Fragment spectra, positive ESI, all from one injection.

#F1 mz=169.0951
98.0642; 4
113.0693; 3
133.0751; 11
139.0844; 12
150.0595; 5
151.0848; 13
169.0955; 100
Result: Neutral losses: H2O to 151.0848, CH2O to 139.0844. Elutes at 47 s.

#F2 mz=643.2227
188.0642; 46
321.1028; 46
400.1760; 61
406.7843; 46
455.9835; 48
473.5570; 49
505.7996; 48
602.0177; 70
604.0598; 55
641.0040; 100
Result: Best ion formula, uncertain: C28H36N4NaO12+. This ion alone may not settle the call. Elutes at 47 s.

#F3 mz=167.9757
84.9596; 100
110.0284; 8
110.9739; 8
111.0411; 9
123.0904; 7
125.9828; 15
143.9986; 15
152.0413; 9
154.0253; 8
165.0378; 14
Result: Reads as inorganic or metal-containing ion. Estimated probability 0.80. Elutes at 102 s.

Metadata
Sample origin: Homo sapiens
MS platform: maXis impact HD
Method: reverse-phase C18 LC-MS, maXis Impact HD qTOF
Material: stool (fecal swab)
Extract: 90% ethanol-water
Title: American Gut Phase 1 - Metabolomics
